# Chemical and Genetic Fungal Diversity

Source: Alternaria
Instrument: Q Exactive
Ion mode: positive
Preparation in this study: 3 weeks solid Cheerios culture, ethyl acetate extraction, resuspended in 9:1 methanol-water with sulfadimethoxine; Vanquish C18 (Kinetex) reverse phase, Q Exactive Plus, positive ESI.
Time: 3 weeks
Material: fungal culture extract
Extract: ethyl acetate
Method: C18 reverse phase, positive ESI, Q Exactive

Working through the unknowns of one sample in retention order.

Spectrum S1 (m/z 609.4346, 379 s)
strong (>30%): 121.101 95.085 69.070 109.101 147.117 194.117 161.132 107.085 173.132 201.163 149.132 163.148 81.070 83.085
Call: Tentative composition C35H61O8+. This ion alone may not settle the call. Confidence 0.86.
Peak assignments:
- 69.070 = C5H9+
- 81.070 = C6H9+
- 83.085 = C6H11+
- 95.085 = C7H11+
- 107.085 = C8H11+
- 109.101 = C8H13+
- 147.117 = C11H15+
- 149.132 = C11H17+
- 161.132 = C12H17+
- 163.148 = C12H19+
- 173.132 = C13H17+
- 201.163 = C15H21+

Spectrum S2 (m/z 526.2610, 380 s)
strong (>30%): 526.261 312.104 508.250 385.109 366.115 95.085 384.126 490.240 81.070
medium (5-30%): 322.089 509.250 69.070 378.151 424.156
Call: Mass differences fit H2O to 508.250, 2 H2O to 490.240. Candidate ion formulas, none certain: C24H41NNaO10+ (score 0.59, explains 92%); C30H40NO5S+ (score 0.40, explains 92%). Top candidate: [M+Na]+ of C24H41NO10. If C24H41NNaO10+: peaks explained: 508.250 C24H39NNaO9+, 424.156 C18H27NNaO9+, 385.109 C15H22NaO10+, 384.126 C15H23NNaO9+, 378.151 C17H25NNaO7+, 366.115 C15H21NNaO8+, 322.089 C13H17NNaO7+, 312.104 C12H19NNaO7+, 95.085 C7H11+, 81.070 C6H9+, 69.070 C5H9+. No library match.

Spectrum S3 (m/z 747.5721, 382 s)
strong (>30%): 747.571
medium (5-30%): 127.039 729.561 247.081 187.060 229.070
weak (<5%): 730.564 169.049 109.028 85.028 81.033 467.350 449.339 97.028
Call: Mass differences fit H2O to 729.561. Small ions: 169.049 C8H9O4+, 127.039 C6H7O3+, 109.028 C6H5O2+, 97.028 C5H5O2+, 85.028 C4H5O2+, 81.033 C5H5O+. Candidate ion formulas, none certain: C43H80NaO8+ (score 0.49, explains 87%). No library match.

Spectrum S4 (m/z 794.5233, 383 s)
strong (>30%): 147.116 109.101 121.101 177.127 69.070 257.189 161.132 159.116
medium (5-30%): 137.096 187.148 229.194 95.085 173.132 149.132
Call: Tentatively Roselipin 1B, CCC(C)CC(C)CC(C)C(OC1OC(CO)C(O)C(O)C1O)C(C)C=C(C)C(O)C(C)C=C(C)C(O)C(C)C=C(C)C(=O)OCC(O)C(O)C(O)CO or a related isomer (C40H72O14, [M+NH4]+). Confidence 0.51.
Chance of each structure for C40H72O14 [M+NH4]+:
- Roselipin 1B, CCC(C)CC(C)CC(C)C(OC1OC(CO)C(O)C(O)C1O)C(C)C=C(C)C(O)C(C)C=C(C)C(O)C(C)C=C(C)C(=O)OCC(O)C(O)C(O)CO: 0.35
- CCC(C)CC(C)CC(C)C(OC1OC(CO)C(O)C(O)C1O)C(C)C=C(C)CC(C)(O)C=C(C)C(O)C(C)C=C(C)C(=O)OCC(O)C(O)C(O)CO: 0.04
- other: 0.61
Peak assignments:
- 69.070 = C5H9+
- 95.085 = C7H11+
- 109.101 = C8H13+
- 137.096 = C9H13O+
- 147.116 = C11H15+
- 149.132 = C11H17+
- 159.116 = C12H15+
- 161.132 = C12H17+
- 173.132 = C13H17+
- 177.127 = C12H17O+
- 187.148 = C14H19+
- 229.194 = C17H25+
- 257.189 = C18H25O+

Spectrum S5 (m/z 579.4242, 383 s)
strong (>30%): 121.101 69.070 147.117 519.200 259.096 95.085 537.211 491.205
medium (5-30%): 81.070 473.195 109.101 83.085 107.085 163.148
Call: Ion C34H59O7+, likely [M+H]+ of C34H58O7; structure open. Confidence 0.73.
Peak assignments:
- 69.070 = C5H9+
- 81.070 = C6H9+
- 83.085 = C6H11+
- 95.085 = C7H11+
- 107.085 = C8H11+
- 109.101 = C8H13+
- 147.117 = C11H15+
- 163.148 = C12H19+
- 259.096 = C15H15O4+

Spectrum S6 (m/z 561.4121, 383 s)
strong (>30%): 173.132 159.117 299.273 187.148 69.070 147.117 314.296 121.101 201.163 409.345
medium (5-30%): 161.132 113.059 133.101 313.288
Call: Ion C34H57O6+, likely [M+H]+ of C34H56O6; structure open. Confidence 0.79.
Peak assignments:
- 69.070 = C5H9+
- 113.059 = C6H9O2+
- 133.101 = C10H13+
- 147.117 = C11H15+
- 159.117 = C12H15+
- 161.132 = C12H17+
- 173.132 = C13H17+
- 187.148 = C14H19+
- 201.163 = C15H21+
- 299.273 = C22H35+
- 313.288 = C23H37+
- 314.296 = C23H38+•
- 409.345 = C29H45O+

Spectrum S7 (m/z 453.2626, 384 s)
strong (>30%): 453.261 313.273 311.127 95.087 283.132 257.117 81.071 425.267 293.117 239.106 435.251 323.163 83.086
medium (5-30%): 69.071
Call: Tentative composition C28H37O5+. Confidence 0.83.
Peak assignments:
- 239.106 = C16H15O2+
- 257.117 = C16H17O3+
- 283.132 = C18H19O3+
- 293.117 = C19H17O3+
- 311.127 = C19H19O4+
- 323.163 = C21H23O3+
- 425.267 = C27H37O4+ (CO lost)
- 435.251 = C28H35O4+ (H2O lost)
- 453.261 = precursor

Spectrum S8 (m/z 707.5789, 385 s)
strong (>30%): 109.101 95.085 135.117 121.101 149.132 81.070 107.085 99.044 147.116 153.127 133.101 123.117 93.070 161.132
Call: Candidate ion formulas, none certain: C43H79O7+ (score 0.57, explains 100%). Top candidate: [M+H]+ of C43H78O7. If C43H79O7+: assigned ions: 161.132 C12H17+, 153.127 C10H17O+, 149.132 C11H17+, 147.116 C11H15+, 135.117 C10H15+, 133.101 C10H13+, 123.117 C9H15+, 109.101 C8H13+, 107.085 C8H11+, 99.044 C5H7O2+, 95.085 C7H11+, 93.070 C7H9+, 81.070 C6H9+. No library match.

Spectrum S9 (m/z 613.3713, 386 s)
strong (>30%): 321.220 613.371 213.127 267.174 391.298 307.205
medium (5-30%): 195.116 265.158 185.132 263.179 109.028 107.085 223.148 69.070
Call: Candidate ion formulas, none certain: C36H53O8+ (score 0.76, explains 96%). Top candidate: [M+H]+ of C36H52O8. If C36H53O8+: peaks explained: 391.298 C28H39O+, 321.220 C23H29O+, 307.205 C22H27O+, 267.174 C19H23O+, 265.158 C19H21O+, 263.179 C20H23+, 223.148 C17H19+, 213.127 C15H17O+, 195.116 C15H15+, 185.132 C14H17+, 109.028 C6H5O2+, 107.085 C8H11+, 69.070 C5H9+. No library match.

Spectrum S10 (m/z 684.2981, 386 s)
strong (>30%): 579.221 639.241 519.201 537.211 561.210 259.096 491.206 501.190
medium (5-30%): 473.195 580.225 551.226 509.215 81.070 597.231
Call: Mass differences fit C2H7N to 639.241. Small ions: 81.070 C6H9+. No formula scored well. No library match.

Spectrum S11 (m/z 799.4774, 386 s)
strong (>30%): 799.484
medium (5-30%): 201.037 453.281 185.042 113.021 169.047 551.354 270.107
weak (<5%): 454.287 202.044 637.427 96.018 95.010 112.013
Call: Tentative composition C40H72NaO14+. Confidence 0.56.
Chance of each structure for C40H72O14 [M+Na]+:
- Roselipin 1B, CCC(C)CC(C)CC(C)C(OC1OC(CO)C(O)C(O)C1O)C(C)C=C(C)C(O)C(C)C=C(C)C(O)C(C)C=C(C)C(=O)OCC(O)C(O)C(O)CO: 0.27
- CCC(C)CC(C)CC(C)C(OC1OC(CO)C(O)C(O)C1O)C(C)C=C(C)CC(C)(O)C=C(C)C(O)C(C)C=C(C)C(=O)OCC(O)C(O)C(O)CO: 0.03
- other: 0.70
Peak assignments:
- 95.010 = C3H4NaO2+
- 113.021 = C3H6NaO3+
- 169.047 = C6H10NaO4+
- 185.042 = C6H10NaO5+
- 201.037 = C6H10NaO6+
- 453.281 = C23H42NaO7+
- 551.354 = C29H52NaO8+
- 637.427 = C34H62NaO9+
- 799.484 = precursor

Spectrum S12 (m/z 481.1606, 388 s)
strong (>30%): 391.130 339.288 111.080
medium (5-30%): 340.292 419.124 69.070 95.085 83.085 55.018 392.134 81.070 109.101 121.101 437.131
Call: Small ions: 111.080 C7H11O+, 109.101 C8H13+, 95.085 C7H11+, 83.085 C6H11+, 81.070 C6H9+, 69.070 C5H9+, 55.018 C3H3O+. No formula scored well. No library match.

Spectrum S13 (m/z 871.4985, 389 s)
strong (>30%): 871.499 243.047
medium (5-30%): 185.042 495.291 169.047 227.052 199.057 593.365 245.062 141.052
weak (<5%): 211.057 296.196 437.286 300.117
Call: Tentative composition C43H76NaO16+. Confidence 0.67.
Chance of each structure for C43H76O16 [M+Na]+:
- CCC(C)CC(C)CC(C)C(OC1OC(COC(C)=O)C(O)C(O)C1O)C(C)C=C(C)C(O)C(C)C=C(C)C(O)C(C)C=C(C)C(=O)OCC(O)C(O)C(O)C(O)CO: 0.11
- CCC(C)CC(C)CC(C)C(OC1OC(COC(C)=O)C(O)C(O)C1O)C(C)C=C(C)C(O)C(C)C=C(C)C(O)C(C)C=C(C)C(=O)OC(C(O)CO)C(O)C(O)CO: 0.07
- other: 0.82
Peak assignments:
- 141.052 = C5H10NaO3+
- 169.047 = C6H10NaO4+
- 185.042 = C6H10NaO5+
- 199.057 = C7H12NaO5+
- 211.057 = C8H12NaO5+
- 227.052 = C8H12NaO6+
- 243.047 = C8H12NaO7+
- 245.062 = C8H14NaO7+
- 437.286 = C23H42NaO6+
- 495.291 = C25H44NaO8+
- 593.365 = C31H54NaO9+
- 871.499 = precursor

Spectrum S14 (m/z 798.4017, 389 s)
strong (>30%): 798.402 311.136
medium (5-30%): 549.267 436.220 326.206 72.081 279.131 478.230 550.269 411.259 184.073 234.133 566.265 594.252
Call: Ion C42H57N5NaO9+, likely [M+Na]+ of C42H57N5O9; structure open. Likely class: Peptidomimetics. This ion alone may not settle the call. Confidence 0.75.
Peak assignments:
- 72.081 = C4H10N+
- 184.073 = C10H11NNaO+
- 234.133 = C10H20NO5+
- 279.131 = C12H20N2NaO4+
- 311.136 = C16H20N2NaO3+
- 326.206 = C16H28N3O4+
- 436.220 = C23H31N3NaO4+
- 549.267 = C28H38N4NaO6+
- 594.252 = C28H37N5NaO8+
- 798.402 = precursor

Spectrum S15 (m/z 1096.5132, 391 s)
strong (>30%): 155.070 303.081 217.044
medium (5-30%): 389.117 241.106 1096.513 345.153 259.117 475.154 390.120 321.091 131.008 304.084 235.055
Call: Small ions: 155.070 C8H11O3+. No formula scored well. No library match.

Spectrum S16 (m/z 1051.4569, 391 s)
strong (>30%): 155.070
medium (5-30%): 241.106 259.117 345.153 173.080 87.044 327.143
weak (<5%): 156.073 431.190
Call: Tentative composition C48H75O25+. Likely class: Carboxylic acids and derivatives. Confidence 0.83.
Peak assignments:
- 87.044 = C4H7O2+
- 155.070 = C8H11O3+
- 173.080 = C8H13O4+
- 241.106 = C12H17O5+
- 259.117 = C12H19O6+
- 327.143 = C16H23O7+
- 345.153 = C16H25O8+

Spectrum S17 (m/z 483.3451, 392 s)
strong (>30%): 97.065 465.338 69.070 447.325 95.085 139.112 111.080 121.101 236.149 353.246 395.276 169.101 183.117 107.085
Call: Tentative composition C31H47O4+. Confidence 0.82.
Peak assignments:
- 69.070 = C5H9+
- 95.085 = C7H11+
- 97.065 = C6H9O+
- 107.085 = C8H11+
- 111.080 = C7H11O+
- 139.112 = C9H15O+
- 169.101 = C13H13+
- 183.117 = C14H15+
- 353.246 = C24H33O2+
- 447.325 = C31H43O2+ (2 H2O lost)

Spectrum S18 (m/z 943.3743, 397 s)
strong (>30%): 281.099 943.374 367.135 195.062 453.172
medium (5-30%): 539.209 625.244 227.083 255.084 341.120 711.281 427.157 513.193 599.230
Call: Ion C42H64NaO22+, likely [M+Na]+ of C42H64O22; structure open. Confidence 0.75.
Chance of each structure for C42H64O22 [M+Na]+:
- CC(=O)OC(C)CC(=O)OC(C)CC(=O)OC(C)CC(=O)OC(C)CC(=O)OC(C)CC(=O)OC(C)CC(=O)OC(C)CC(=O)OC(C)CC(=O)OC(C)CC(=O)OC(C)CC(=O)O (in silico): 0.18
- other: 0.82
Peak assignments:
- 195.062 = C8H12NaO4+
- 255.084 = C10H16NaO6+
- 281.099 = C12H18NaO6+
- 341.120 = C14H22NaO8+
- 367.135 = C16H24NaO8+
- 427.157 = C18H28NaO10+
- 453.172 = C20H30NaO10+
- 513.193 = C22H34NaO12+
- 539.209 = C24H36NaO12+
- 625.244 = C28H42NaO14+
- 711.281 = C32H48NaO16+
- 943.374 = precursor

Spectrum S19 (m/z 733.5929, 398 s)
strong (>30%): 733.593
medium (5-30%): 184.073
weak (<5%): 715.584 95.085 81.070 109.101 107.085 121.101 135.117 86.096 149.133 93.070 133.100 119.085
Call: Mass differences fit H2O to 715.584. Small ions: 149.133 C11H17+, 135.117 C10H15+, 133.100 C10H13+, 109.101 C8H13+, 107.085 C8H11+, 95.085 C7H11+, 93.070 C7H9+, 86.096 C5H12N+, 81.070 C6H9+. No formula scored well. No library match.

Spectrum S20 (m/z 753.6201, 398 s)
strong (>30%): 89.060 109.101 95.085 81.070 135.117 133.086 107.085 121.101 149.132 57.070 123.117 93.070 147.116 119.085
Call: Small ions: 149.132 C11H17+, 147.116 C11H15+, 135.117 C10H15+, 133.086 C6H13O3+, 123.117 C9H15+, 119.085 C9H11+, 109.101 C8H13+, 107.085 C8H11+, 95.085 C7H11+, 93.070 C7H9+, 89.060 C4H9O2+, 81.070 C6H9+, 57.070 C4H9+. No formula scored well. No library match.

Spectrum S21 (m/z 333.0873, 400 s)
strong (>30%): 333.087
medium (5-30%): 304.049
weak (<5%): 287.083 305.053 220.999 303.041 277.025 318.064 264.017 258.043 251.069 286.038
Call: Likely metal adduct ion. Confidence 0.68.

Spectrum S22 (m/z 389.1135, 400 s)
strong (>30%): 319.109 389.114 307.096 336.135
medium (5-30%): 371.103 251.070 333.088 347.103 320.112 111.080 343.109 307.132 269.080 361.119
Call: Ion C21H22ClO5+, likely [M+H]+ of C21H21ClO5; structure open. Confidence 0.86.
Peak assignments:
- 111.080 = C7H11O+
- 251.070 = C16H11O3+
- 269.080 = C16H13O4+
- 307.096 = C19H15O4+ (C2H7ClO lost)
- 307.132 = C20H19O3+ (CH3ClO2 lost)
- 319.109 = C18H20ClO3+ (C3H2O2 lost)
- 333.088 = C18H18ClO4+ (C3H4O lost)
- 336.135 = C21H20O4+•
- 343.109 = C20H20ClO3+ (CH2O2 lost)
- 347.103 = C19H20ClO4+ (C2H2O lost)
- 361.119 = C20H22ClO4+ (CO lost)
- 371.103 = C21H20ClO4+ (H2O lost)
- 389.114 = precursor

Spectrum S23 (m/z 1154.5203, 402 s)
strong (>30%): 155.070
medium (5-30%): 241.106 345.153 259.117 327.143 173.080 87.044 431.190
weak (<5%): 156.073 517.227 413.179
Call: Ion C52H84NO27+, likely [M+NH4]+ of C52H80O27; structure open. Likely class: Carboxylic acids and derivatives. Confidence 0.88.
Chance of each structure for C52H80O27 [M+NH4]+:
- CC(O)CC(=O)OC(C)CC(=O)OC(C)CC(=O)OC(C)CC(=O)OC(C)CC(=O)OC(C)CC(=O)OC(C)CC(=O)OC(C)CC(=O)OC(C)CC(=O)OC(C)CC(=O)OC(C)CC(=O)OC(C)CC(=O)OC(C)CC(=O)O (in silico): 0.19
- other: 0.81
Peak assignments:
- 87.044 = C4H7O2+
- 155.070 = C8H11O3+
- 173.080 = C8H13O4+
- 241.106 = C12H17O5+
- 259.117 = C12H19O6+
- 327.143 = C16H23O7+
- 345.153 = C16H25O8+
- 431.190 = C20H31O10+

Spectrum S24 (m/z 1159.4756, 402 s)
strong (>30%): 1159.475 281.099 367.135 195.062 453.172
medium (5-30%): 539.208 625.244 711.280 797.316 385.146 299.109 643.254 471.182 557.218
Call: Ion C52H80NaO27+, likely [M+Na]+ of C52H80O27; structure open. Confidence 0.84.
Chance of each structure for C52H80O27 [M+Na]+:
- CC(O)CC(=O)OC(C)CC(=O)OC(C)CC(=O)OC(C)CC(=O)OC(C)CC(=O)OC(C)CC(=O)OC(C)CC(=O)OC(C)CC(=O)OC(C)CC(=O)OC(C)CC(=O)OC(C)CC(=O)OC(C)CC(=O)OC(C)CC(=O)O (in silico): 0.18
- other: 0.82
Peak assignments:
- 195.062 = C8H12NaO4+
- 281.099 = C12H18NaO6+
- 299.109 = C12H20NaO7+
- 367.135 = C16H24NaO8+
- 385.146 = C16H26NaO9+
- 453.172 = C20H30NaO10+
- 471.182 = C20H32NaO11+
- 643.254 = C28H44NaO15+
- 711.280 = C32H48NaO16+
- 797.316 = C36H54NaO18+
- 1159.475 = precursor

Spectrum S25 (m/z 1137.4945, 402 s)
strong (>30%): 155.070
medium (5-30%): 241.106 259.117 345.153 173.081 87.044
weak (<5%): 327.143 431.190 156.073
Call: Tentative composition C52H81O27+. This ion alone may not settle the call. Confidence 0.82.
Peak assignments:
- 87.044 = C4H7O2+
- 155.070 = C8H11O3+
- 173.081 = C8H13O4+
- 241.106 = C12H17O5+
- 259.117 = C12H19O6+
- 327.143 = C16H23O7+
- 345.153 = C16H25O8+

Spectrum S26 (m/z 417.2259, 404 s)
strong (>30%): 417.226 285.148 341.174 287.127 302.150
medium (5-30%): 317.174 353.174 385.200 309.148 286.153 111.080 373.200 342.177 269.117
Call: Ion C24H33O6+, likely [M+H]+ of C24H32O6; structure open. Confidence 0.75.
Peak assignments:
- 111.080 = C7H11O+
- 269.117 = C17H17O3+
- 285.148 = C18H21O3+
- 287.127 = C17H19O4+
- 302.150 = C18H22O4+•
- 317.174 = C19H25O4+
- 341.174 = C21H25O4+ (C3H8O2 lost)
- 353.174 = C22H25O4+ (C2H8O2 lost)
- 373.200 = C22H29O5+ (C2H4O lost)
- 385.200 = C23H29O5+ (CH4O lost)
- 417.226 = precursor

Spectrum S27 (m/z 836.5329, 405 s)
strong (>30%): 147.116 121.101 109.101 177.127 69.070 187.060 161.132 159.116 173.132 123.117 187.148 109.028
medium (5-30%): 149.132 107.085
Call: Ion C42H78NO15+, likely [M+NH4]+ of C42H74O15; structure open. Confidence 0.90.
Chance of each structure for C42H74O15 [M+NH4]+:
- Roselipin 2B, CCC(C)CC(C)CC(C)C(OC1OC(COC(C)=O)C(O)C(O)C1O)C(C)C=C(C)C(O)C(C)C=C(C)C(O)C(C)C=C(C)C(=O)OCC(O)C(O)C(O)CO: 0.44
- CCC(C)CC(C)CC(C)C(OC1OC(COC(C)=O)C(O)C(O)C1O)C(C)C=C(C)CC(C)(O)C=C(C)C(O)C(C)C=C(C)C(=O)OCC(O)C(O)C(O)CO: 0.09
- other: 0.47
Peak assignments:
- 69.070 = C5H9+
- 107.085 = C8H11+
- 109.028 = C6H5O2+
- 109.101 = C8H13+
- 123.117 = C9H15+
- 147.116 = C11H15+
- 149.132 = C11H17+
- 159.116 = C12H15+
- 161.132 = C12H17+
- 173.132 = C13H17+
- 177.127 = C12H17O+
- 187.060 = C8H11O5+
- 187.148 = C14H19+

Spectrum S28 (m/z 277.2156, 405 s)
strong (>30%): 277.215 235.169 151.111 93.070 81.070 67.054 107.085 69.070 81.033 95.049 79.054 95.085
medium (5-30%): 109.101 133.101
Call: A weak lead: FA 18:3;O, C18H30O3, [M+H-H2O]+. Confidence 0.55.
Peak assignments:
- 67.054 = C5H7+
- 69.070 = C5H9+
- 79.054 = C6H7+
- 81.033 = C5H5O+
- 81.070 = C6H9+
- 93.070 = C7H9+
- 95.049 = C6H7O+
- 95.085 = C7H11+
- 107.085 = C8H11+
- 109.101 = C8H13+
- 133.101 = C10H13+
- 151.111 = C10H15O+
- 235.169 = C15H23O2+ (C3H6 lost)
- 277.215 = precursor

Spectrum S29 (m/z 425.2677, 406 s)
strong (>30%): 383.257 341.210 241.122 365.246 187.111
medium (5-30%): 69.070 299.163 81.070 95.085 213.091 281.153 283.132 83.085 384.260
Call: Ion C27H37O4+, likely [M+H]+ of C27H36O4; structure open. Confidence 0.78.
Peak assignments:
- 69.070 = C5H9+
- 81.070 = C6H9+
- 83.085 = C6H11+
- 95.085 = C7H11+
- 187.111 = C13H15O+
- 213.091 = C14H13O2+
- 241.122 = C16H17O2+
- 281.153 = C19H21O2+
- 283.132 = C18H19O3+
- 299.163 = C19H23O3+
- 341.210 = C22H29O3+ (C5H8O lost)
- 365.246 = C25H33O2+ (C2H4O2 lost)
- 383.257 = C25H35O3+ (C2H2O lost)
